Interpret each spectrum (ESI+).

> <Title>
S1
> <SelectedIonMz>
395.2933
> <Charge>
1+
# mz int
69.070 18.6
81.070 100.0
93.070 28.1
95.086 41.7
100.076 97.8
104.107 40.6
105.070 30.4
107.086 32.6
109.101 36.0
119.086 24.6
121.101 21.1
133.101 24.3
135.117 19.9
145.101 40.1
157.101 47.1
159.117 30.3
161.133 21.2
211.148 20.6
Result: Low-mass fragments fit 161.133 C12H17+, 159.117 C12H15+, 157.101 C12H13+, 145.101 C11H13+, 135.117 C10H15+, 133.101 C10H13+, 119.086 C9H11+, 107.086 C8H11+, 105.070 C8H9+, 104.107 C5H14NO+, 93.070 C7H9+, 81.070 C6H9+, 69.070 C5H9+. Often a marker: 104.107 (choline); isomers are possible. tR 272 s.

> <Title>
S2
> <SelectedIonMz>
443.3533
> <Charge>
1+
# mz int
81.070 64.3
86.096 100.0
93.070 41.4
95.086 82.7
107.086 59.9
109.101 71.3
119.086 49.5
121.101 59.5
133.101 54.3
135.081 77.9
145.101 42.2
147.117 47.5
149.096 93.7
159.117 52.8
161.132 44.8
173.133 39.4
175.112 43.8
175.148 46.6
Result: Low-mass fragments fit 173.133 C13H17+, 147.117 C11H15+, 145.101 C11H13+, 133.101 C10H13+, 119.086 C9H11+, 109.101 C8H13+, 107.086 C8H11+, 93.070 C7H9+, 86.096 C5H12N+, 81.070 C6H9+. Often a marker: 86.096 (leucine or isoleucine immonium); isomers are possible. tR 280 s.

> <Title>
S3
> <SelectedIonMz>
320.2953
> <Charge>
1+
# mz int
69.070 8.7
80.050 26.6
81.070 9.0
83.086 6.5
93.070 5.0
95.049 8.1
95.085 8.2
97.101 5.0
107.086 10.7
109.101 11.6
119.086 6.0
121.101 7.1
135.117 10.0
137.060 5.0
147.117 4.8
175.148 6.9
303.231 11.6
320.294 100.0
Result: Low-mass fragments fit 147.117 C11H15+, 135.117 C10H15+, 119.086 C9H11+, 109.101 C8H13+, 107.086 C8H11+, 97.101 C7H13+, 93.070 C7H9+, 83.086 C6H11+, 81.070 C6H9+, 80.050 C5H6N+, 69.070 C5H9+. tR 287 s.

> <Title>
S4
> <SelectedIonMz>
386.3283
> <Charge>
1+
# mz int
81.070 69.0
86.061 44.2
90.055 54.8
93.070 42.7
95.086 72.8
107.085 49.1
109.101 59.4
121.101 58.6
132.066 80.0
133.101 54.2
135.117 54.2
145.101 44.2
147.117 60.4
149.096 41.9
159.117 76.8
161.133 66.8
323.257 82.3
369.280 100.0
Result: Low-mass fragments fit 161.133 C12H17+, 147.117 C11H15+, 145.101 C11H13+, 135.117 C10H15+, 133.101 C10H13+, 132.066 C5H10NO3+, 109.101 C8H13+, 95.086 C7H11+, 93.070 C7H9+, 90.055 C3H8NO2+, 86.061 C4H8NO+, 81.070 C6H9+. tR 292 s.

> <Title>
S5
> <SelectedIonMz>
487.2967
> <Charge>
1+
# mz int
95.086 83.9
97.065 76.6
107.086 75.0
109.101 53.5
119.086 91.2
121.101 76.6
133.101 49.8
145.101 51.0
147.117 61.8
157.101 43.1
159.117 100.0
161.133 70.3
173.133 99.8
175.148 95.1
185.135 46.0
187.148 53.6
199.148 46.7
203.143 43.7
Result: Low-mass fragments fit 161.133 C12H17+, 157.101 C12H13+, 147.117 C11H15+, 145.101 C11H13+, 133.101 C10H13+, 119.086 C9H11+, 109.101 C8H13+, 107.086 C8H11+, 95.086 C7H11+. tR 292 s.

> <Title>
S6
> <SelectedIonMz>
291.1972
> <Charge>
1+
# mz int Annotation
67.055 36.5 C5H7+
69.070 32.2 C5H9+
81.070 64.3 C6H9+
83.086 25.7 C6H11+
93.070 25.0 C7H9+
95.086 74.1 C7H11+
97.101 23.8 C7H13+
107.086 24.2 C8H11+
109.101 46.4 C8H13+
119.086 14.5 C9H11+
121.101 28.9
123.117 20.3 C9H15+
133.101 14.9 C10H13+
135.117 23.0 C10H15+
147.117 13.8 C11H15+
149.133 16.4 C11H17+
259.172 100.0
260.176 21.2
Result: Ion formula probably C18H27O3+. A better scan would help confirm this. tR 296 s.

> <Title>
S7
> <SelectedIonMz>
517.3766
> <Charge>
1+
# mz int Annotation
69.070 6.4 C5H9+
81.070 12.0 C6H9+
95.086 9.1 C7H11+
104.107 13.8
107.085 6.6 C8H11+
109.101 6.4 C8H13+
119.086 6.8 C9H11+
121.101 9.0
123.117 7.8 C9H15+
133.101 7.0 C10H13+
147.117 32.0 C11H15+
165.128 15.5 C11H17O+
175.112 7.8 C12H15O+
184.074 22.6
193.123 8.5 C12H17O2+
211.133 6.9 C12H19O3+
229.143 100.0 C12H21O4+
230.147 14.0
Result: Ion C28H53O8+, likely [M+H]+ of C28H52O8; structure open. A better scan would help confirm this. tR 298 s.

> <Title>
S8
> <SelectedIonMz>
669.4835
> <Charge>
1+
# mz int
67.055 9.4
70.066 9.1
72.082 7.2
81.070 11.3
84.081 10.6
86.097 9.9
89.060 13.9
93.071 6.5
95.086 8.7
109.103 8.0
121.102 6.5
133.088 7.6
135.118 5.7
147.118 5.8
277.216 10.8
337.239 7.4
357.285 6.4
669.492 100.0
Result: Low-mass fragments fit 147.118 C11H15+, 135.118 C10H15+, 109.103 C8H13+, 95.086 C7H11+, 93.071 C7H9+, 89.060 C4H9O2+, 86.097 C5H12N+, 84.081 C5H10N+, 81.070 C6H9+, 72.082 C4H10N+, 70.066 C4H8N+, 67.055 C5H7+. Often a marker: 89.060 (polyethylene glycol unit), 86.097 (leucine or isoleucine immonium), 84.081 (lysine or pipecolate immonium); isomers are possible. tR 299 s.

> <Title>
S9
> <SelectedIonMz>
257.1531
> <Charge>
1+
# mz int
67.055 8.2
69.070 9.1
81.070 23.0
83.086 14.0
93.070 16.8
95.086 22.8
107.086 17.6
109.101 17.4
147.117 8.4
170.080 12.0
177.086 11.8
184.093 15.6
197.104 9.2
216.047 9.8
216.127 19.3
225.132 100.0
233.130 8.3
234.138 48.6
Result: Ion formula probably C15H22NaO2+. This ion alone may not settle the call. Some main peaks are unassigned, so the spectrum may be mixed. tR 301 s.

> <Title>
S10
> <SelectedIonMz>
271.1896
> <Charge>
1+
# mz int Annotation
69.070 17.8 C5H9+
81.070 27.5 C6H9+
83.086 16.6 C6H11+
93.070 30.6 C7H9+
95.086 29.9 C7H11+
107.087 15.3 C8H11+
109.101 19.6 C8H13+
119.086 28.5 C9H11+
121.101 21.5
123.081 17.9 C8H11O+
133.101 15.1 C10H13+
137.096 18.3 C9H13O+
175.148 42.6 C13H19+
185.133 23.6 C14H17+
203.143 41.3 C14H19O+
221.154 100.0 C14H21O2+
222.157 19.3
257.175 25.9 C14H25O4+
Result: Tentatively the lipid FA 14:2;O2 methyl ester (C15H26O4, [M+H]+). tR 305 s.

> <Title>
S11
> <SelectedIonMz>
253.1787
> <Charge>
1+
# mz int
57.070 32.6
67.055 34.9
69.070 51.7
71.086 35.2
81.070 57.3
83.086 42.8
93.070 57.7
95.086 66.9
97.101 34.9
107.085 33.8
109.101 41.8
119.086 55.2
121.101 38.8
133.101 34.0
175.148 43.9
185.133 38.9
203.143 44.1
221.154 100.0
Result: Losses from the precursor: CH4O to 221.154. Low-mass fragments fit 133.101 C10H13+, 119.086 C9H11+, 109.101 C8H13+, 97.101 C7H13+, 93.070 C7H9+, 83.086 C6H11+, 81.070 C6H9+, 71.086 C5H11+, 69.070 C5H9+, 67.055 C5H7+, 57.070 C4H9+. tR 306 s.

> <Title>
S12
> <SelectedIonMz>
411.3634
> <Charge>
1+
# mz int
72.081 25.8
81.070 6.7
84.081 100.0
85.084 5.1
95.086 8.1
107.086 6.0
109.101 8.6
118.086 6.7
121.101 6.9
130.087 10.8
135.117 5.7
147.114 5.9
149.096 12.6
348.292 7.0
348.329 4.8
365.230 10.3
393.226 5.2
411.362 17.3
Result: Low-mass fragments fit 135.117 C10H15+, 118.086 C5H12NO2+, 109.101 C8H13+, 107.086 C8H11+, 84.081 C5H10N+, 81.070 C6H9+, 72.081 C4H10N+. Often a marker: 84.081 (lysine or pipecolate immonium); isomers are possible. tR 310 s.

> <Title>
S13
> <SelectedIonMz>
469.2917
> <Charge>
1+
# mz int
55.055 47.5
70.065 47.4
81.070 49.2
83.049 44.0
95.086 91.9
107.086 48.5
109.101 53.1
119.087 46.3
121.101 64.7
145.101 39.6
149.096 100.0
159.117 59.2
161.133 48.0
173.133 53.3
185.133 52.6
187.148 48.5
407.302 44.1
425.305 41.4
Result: Formula candidates: C24H41N2O7+ (100% of fragment height). Losses from the precursor: CO2 to 425.305. Low-mass fragments fit 159.117 C12H15+, 145.101 C11H13+, 109.101 C8H13+, 107.086 C8H11+, 95.086 C7H11+, 81.070 C6H9+, 70.065 C4H8N+, 55.055 C4H7+. Often a marker: 70.065 (proline immonium); isomers are possible. tR 311 s.

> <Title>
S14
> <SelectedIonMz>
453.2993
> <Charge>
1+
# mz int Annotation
81.070 13.5 C6H9+
95.086 25.9 C7H11+
107.086 17.7 C8H11+
109.101 19.6 C8H13+
111.081 84.4 C7H11O+
119.086 15.6 C9H11+
121.101 18.5
123.081 100.0 C8H11O+
133.101 13.4 C10H13+
147.117 14.9 C11H15+
149.096 14.3 C10H13O+
159.117 19.3 C12H15+
161.132 15.2 C12H17+
173.133 16.8 C13H17+
185.133 17.7 C14H17+
191.143 17.1 C13H19O+
407.294 13.9 C28H39O2+
453.297 29.3 C29H41O4+ (precursor)
Result: Ion C29H41O4+, likely [M+H]+ of C29H40O4; structure open. tR 312 s.

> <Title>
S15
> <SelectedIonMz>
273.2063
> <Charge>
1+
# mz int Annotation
57.070 42.2 C4H9+
69.070 58.8 C5H9+
81.070 98.7 C6H9+
83.086 61.2 C6H11+
93.070 39.7 C7H9+
95.086 100.0 C7H11+
97.101 49.2 C7H13+
105.071 34.8 C8H9+
107.086 55.4 C8H11+
109.101 58.4 C8H13+
119.086 51.3 C9H11+
121.101 88.1
133.101 43.7 C10H13+
135.117 56.8 C10H15+
147.117 48.9 C11H15+
149.096 88.7 C10H13O+
177.164 79.2 C13H21+
187.149 38.1 C14H19+
Result: Tentatively 14-methoxy-14-oxotetradecanoic acid, COC(=O)CCCCCCCCCCCCC(=O)O or a related isomer (C15H28O4, [M+H]+). Class: Fatty Acyls. tR 314 s.
Possible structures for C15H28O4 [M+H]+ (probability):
- 14-methoxy-14-oxotetradecanoic acid, COC(=O)CCCCCCCCCCCCC(=O)O (43%)
- Pentadecanedioic acid, O=C(O)CCCCCCCCCCCCCC(=O)O (6%)
- something else (51%)

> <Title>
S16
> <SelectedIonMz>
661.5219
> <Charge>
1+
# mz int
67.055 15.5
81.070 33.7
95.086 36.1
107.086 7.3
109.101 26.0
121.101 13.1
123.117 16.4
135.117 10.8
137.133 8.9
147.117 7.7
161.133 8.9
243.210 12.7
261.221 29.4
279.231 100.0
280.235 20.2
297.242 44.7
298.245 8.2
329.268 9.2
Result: Formula candidates: C37H73O9+ (91% of fragment height); C44H69O4+ (91% of fragment height). Low-mass fragments fit 147.117 C11H15+, 137.133 C10H17+, 135.117 C10H15+, 123.117 C9H15+, 109.101 C8H13+, 107.086 C8H11+, 95.086 C7H11+, 81.070 C6H9+, 67.055 C5H7+. tR 315 s.

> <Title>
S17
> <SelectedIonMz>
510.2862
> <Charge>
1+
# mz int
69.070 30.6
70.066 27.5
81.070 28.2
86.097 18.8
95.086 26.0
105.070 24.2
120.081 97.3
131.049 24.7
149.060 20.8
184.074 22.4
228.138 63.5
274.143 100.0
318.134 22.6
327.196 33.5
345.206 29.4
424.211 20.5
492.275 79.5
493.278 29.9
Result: Formula candidates: C30H40NO6+ (95% of fragment height); C23H45NO9P+ (100% of fragment height). Assuming C30H40NO6+: fragment formulas: 492.275 C30H38NO5+, 424.211 C25H30NO5+, 345.206 C21H29O4+, 327.196 C21H27O3+, 318.134 C17H20NO5+, 274.143 C16H20NO3+, 228.138 C15H18NO+, 149.060 C9H9O2+, 131.049 C9H7O+, 120.081 C8H10N+, 105.070 C8H9+, 95.086 C7H11+, 86.097 C5H12N+, 81.070 C6H9+, 70.066 C4H8N+, 69.070 C5H9+. Losses from the precursor: H2O to 492.275. tR 316 s.

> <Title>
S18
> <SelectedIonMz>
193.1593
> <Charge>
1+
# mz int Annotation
58.066 38.5
67.055 30.8 C5H7+
81.070 54.4 C6H9+
93.070 40.7 C7H9+
95.086 65.4 C7H11+
105.070 18.8 C8H9+
107.086 27.9 C8H11+
109.101 31.0 C8H13+
119.086 36.4 C9H11+
121.101 21.5
133.101 49.3 C10H13+
135.044 100.0
135.117 35.2 C10H15+
147.117 24.9 C11H15+
149.133 23.4 C11H17+
175.148 95.5 C13H19+
177.055 18.4
193.159 62.7 C13H21O+ (precursor)
Result: The ion is C13H21O+. tR 321 s.

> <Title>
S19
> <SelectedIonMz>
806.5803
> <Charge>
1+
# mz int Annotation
57.070 24.2 C4H9+
71.086 20.9 C5H11+
73.065 9.7 C4H9O+
85.101 19.7 C6H13+
87.044 13.4 C4H7O2+
89.060 100.0 C4H9O2+
90.063 5.2
99.118 4.3 C7H15+
117.091 9.2 C6H13O2+
133.086 44.3 C6H13O3+
177.115 11.1
243.235 4.8
Result: Tentatively CCCCCCCCCCCOCCOCCOCCOCCOCCOCCOCCOCCOCCOCCOCCOCCOCCOCCO or a related isomer (C39H80O15, [M+NH4]+). Class: Organooxygen compounds. tR 321 s.
Possible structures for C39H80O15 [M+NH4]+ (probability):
- CCCCCCCCCCCOCCOCCOCCOCCOCCOCCOCCOCCOCCOCCOCCOCCOCCOCCO (38%)
- something else (62%)

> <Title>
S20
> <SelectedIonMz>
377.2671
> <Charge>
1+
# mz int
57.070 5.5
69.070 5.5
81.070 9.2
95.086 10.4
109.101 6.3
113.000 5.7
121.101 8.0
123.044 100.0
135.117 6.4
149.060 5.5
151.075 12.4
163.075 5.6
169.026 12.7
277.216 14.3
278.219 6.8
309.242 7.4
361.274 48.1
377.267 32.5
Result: Formula candidates: C21H38NaO4+ (96% of fragment height). Low-mass fragments fit 135.117 C10H15+, 109.101 C8H13+, 81.070 C6H9+, 69.070 C5H9+, 57.070 C4H9+. tR 323 s.

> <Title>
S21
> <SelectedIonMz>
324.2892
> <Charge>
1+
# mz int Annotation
57.070 8.1 C4H9+
62.060 100.0 C2H8NO+
67.055 7.2 C5H7+
69.070 8.3 C5H9+
71.086 7.1 C5H11+
81.070 12.1 C6H9+
83.086 7.5 C6H11+
85.101 4.8 C6H13+
95.085 12.5 C7H11+
97.101 6.9 C7H13+
107.086 4.6 C8H11+
109.101 7.8 C8H13+
121.101 6.0
135.117 5.9 C10H15+
149.133 5.2 C11H17+
247.242 5.8 C18H31+
265.252 5.3 C18H33O+
324.289 9.6 C20H38NO2+ (precursor)
Result: Tentatively the lipid NAE 18:2 (C20H37NO2, [M+H]+). tR 329 s.

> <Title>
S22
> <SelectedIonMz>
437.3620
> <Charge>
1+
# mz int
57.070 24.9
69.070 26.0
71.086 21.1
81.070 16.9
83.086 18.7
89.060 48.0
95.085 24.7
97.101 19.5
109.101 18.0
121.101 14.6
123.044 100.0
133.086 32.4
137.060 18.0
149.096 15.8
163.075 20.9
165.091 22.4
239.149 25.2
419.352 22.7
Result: Losses from the precursor: H2O to 419.352. Low-mass fragments fit 97.101 C7H13+, 89.060 C4H9O2+, 83.086 C6H11+, 81.070 C6H9+, 71.086 C5H11+, 69.070 C5H9+, 57.070 C4H9+. Often a marker: 89.060 (polyethylene glycol unit); isomers are possible. tR 334 s.

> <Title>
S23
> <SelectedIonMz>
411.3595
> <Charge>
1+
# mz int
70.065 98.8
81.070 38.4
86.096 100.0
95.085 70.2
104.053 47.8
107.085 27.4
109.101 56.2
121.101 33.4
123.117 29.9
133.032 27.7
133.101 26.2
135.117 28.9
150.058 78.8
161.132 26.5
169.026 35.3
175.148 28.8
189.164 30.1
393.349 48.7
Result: Losses from the precursor: H2O to 393.349. Low-mass fragments fit 135.117 C10H15+, 133.101 C10H13+, 123.117 C9H15+, 109.101 C8H13+, 86.096 C5H12N+, 81.070 C6H9+, 70.065 C4H8N+. Often a marker: 86.096 (leucine or isoleucine immonium), 70.065 (proline immonium); isomers are possible. tR 337 s.

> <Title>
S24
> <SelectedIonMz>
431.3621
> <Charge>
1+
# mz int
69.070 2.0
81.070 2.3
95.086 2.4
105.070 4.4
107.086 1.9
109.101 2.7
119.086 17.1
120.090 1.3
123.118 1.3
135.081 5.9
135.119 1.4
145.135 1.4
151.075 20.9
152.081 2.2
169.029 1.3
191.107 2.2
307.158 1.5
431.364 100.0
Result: Formula candidates: C27H47N2O2+ (82% of fragment height). Low-mass fragments fit 123.118 C9H15+, 119.086 C9H11+, 109.101 C8H13+, 107.086 C8H11+, 105.070 C8H9+, 95.086 C7H11+, 81.070 C6H9+, 69.070 C5H9+. tR 341 s.

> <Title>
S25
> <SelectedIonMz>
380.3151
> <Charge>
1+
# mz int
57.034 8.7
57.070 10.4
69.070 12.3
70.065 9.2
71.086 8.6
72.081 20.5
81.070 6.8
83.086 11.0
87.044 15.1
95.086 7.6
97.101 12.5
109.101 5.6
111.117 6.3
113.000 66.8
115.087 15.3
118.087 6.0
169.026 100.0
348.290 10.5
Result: Ion formula probably C23H42NO3+. Some main peaks are unassigned, so the spectrum may be mixed. tR 341 s.

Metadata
Species: Mus musculus
Acquired on: Q-Exactive
Preparation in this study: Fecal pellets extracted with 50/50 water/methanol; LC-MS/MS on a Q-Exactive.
Genotype: LDLR knockout
Extract: 50/50 water/methanol
Material: feces
Medium: high-fat diet
Project: Mouse Fecal Metabolites
